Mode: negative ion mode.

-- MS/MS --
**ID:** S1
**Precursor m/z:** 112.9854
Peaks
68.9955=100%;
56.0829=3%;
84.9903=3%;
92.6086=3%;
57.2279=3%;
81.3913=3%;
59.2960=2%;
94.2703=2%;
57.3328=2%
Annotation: [M-H]- of C2HF3O2, probably Trifluoroacetic acid, O=C(O)C(F)(F)F. A better scan would help confirm this. Estimated probability 0.76. RT = 18 s Collision energy 35.
Chance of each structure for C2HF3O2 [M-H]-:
- Trifluoroacetic acid, O=C(O)C(F)(F)F: 0.76
- other: 0.24
Peak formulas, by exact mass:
- 68.9955: CF3-

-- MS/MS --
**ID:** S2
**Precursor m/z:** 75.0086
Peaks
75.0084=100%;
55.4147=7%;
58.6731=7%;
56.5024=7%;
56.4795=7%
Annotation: The ion is C2H3O3-. A better scan would help confirm this. RT = 18 s Collision energy 35.

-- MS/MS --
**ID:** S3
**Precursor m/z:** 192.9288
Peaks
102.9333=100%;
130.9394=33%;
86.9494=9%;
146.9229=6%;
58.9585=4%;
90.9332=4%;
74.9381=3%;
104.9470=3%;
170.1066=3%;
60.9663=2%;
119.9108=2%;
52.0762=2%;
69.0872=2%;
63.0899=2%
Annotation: Likely inorganic or metal-containing ion. Estimated probability 0.80. RT = 19 s Collision energy 35.

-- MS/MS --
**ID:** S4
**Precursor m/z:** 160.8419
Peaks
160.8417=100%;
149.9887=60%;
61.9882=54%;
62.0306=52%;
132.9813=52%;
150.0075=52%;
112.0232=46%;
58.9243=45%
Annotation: Likely inorganic or metal-containing ion. A better scan would help confirm this. Estimated probability 0.78. RT = 21 s Collision energy 35.

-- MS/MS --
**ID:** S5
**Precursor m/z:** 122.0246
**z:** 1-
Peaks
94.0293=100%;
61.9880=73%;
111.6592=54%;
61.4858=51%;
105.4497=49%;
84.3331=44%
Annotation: Tentative composition C6H4NO2-. Some main peaks are unassigned, so the spectrum may be mixed. RT = 22 s Collision energy 35.

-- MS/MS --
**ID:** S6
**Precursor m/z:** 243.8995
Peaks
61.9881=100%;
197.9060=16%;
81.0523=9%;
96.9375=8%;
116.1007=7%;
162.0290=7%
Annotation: Likely inorganic or metal-containing ion. A better scan would help confirm this. Estimated probability 0.78. RT = 22 s Collision energy 35.

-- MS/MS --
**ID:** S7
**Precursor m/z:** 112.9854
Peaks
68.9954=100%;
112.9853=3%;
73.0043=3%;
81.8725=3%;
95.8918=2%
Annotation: [M-H]- of C2HF3O2; best candidate, uncertain: Trifluoroacetic acid, O=C(O)C(F)(F)F. Estimated probability 0.51. RT = 23 s Collision energy 35.
Chance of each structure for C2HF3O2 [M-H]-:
- Trifluoroacetic acid, O=C(O)C(F)(F)F: 0.51
- other: 0.49
Peak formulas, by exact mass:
- 112.9853: precursor
- 68.9954: CF3-

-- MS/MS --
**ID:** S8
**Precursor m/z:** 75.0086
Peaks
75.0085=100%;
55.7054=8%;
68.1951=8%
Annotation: The ion is C2H3O3-. A better scan would help confirm this. RT = 23 s Collision energy 35.

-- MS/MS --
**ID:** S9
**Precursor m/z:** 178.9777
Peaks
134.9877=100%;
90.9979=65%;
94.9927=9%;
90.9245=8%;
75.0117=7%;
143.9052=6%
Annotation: Likely inorganic or metal-containing ion. A better scan would help confirm this. Estimated probability 0.78. RT = 23 s Collision energy 35.

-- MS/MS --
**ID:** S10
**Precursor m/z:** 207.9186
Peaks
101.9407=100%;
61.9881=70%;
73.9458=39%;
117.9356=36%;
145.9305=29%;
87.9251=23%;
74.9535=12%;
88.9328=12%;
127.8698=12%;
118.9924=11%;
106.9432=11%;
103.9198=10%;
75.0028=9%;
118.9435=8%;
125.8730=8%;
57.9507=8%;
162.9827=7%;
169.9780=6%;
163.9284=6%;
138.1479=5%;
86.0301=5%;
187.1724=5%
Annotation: Likely inorganic or metal-containing ion. Estimated probability 0.80. The spectrum may be mixed. RT = 25 s Collision energy 35.

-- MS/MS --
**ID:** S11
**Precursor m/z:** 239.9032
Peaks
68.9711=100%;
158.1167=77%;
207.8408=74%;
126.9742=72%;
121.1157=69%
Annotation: Likely inorganic or metal-containing ion. Estimated probability 0.65. RT = 26 s Collision energy 35.

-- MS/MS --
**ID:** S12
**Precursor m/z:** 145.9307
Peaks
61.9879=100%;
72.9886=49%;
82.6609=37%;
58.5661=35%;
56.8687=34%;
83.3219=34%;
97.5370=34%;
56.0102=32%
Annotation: Likely inorganic or metal-containing ion. A better scan would help confirm this. Estimated probability 0.78. RT = 26 s Collision energy 35.

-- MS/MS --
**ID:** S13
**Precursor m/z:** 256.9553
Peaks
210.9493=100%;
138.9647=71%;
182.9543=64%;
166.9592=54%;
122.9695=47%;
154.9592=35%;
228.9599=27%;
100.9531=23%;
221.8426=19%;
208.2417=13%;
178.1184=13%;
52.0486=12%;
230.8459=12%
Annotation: Likely inorganic or metal-containing ion. Estimated probability 0.80. RT = 27 s Collision energy 35.

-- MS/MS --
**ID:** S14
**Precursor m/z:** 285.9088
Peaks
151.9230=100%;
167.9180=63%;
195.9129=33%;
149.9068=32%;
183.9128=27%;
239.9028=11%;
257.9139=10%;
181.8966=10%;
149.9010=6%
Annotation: Likely inorganic or metal-containing ion. Estimated probability 0.80. RT = 28 s Collision energy 35.

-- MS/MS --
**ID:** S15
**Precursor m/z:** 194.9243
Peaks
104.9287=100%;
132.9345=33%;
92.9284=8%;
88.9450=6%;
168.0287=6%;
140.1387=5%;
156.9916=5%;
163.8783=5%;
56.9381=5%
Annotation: Likely inorganic or metal-containing ion. Estimated probability 0.80. RT = 28 s Collision energy 35.

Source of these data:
Organism or sample type: Vibrio cholerae
MS platform: Thermo Fusion Orbitrap
Strain: N16961 background
Material: bacterial cells
Method: rp neg
This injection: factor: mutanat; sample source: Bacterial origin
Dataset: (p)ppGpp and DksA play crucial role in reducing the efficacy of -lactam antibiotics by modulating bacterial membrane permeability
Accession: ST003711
